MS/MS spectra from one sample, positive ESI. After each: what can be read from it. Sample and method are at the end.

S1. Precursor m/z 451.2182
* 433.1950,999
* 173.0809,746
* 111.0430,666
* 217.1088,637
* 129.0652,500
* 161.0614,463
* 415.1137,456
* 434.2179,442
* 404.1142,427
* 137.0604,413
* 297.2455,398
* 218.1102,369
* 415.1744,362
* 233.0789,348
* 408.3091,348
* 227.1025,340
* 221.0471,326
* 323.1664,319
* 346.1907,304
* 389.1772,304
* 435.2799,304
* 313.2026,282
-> Tentative composition C20H35O11+. This scan alone may not settle the call. Some main peaks are unassigned, so the spectrum may be mixed. Retention time: 3.6 min.

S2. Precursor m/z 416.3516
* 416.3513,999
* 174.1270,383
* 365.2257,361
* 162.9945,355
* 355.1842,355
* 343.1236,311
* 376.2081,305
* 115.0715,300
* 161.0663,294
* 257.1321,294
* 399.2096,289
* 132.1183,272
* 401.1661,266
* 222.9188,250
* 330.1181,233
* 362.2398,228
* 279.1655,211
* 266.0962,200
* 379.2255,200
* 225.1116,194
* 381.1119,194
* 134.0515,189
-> Tentative composition C27H46NO2+. Some main peaks are unassigned, so the spectrum may be mixed. Retention time: 3.7 min.

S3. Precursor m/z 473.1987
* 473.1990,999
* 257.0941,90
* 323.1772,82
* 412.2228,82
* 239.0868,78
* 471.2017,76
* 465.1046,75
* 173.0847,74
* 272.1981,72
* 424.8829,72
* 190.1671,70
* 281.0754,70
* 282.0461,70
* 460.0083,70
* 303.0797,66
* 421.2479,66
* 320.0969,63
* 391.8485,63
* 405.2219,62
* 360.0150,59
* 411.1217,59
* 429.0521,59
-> Composition C20H34NaO11+; not identified further. This ion alone may not settle the call. Retention time: 3.6 min.

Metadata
Species: Homo sapiens
Mass spectrometer: maXis
Study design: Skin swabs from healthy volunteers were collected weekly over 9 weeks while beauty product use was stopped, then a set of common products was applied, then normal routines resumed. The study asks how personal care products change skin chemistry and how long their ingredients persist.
Material: skin swab, Armpit
Treatment: personal products resumed
Time: week 9
Method: C18 positive ESI, maXis Q-TOF
Clinical group: healthy
Project: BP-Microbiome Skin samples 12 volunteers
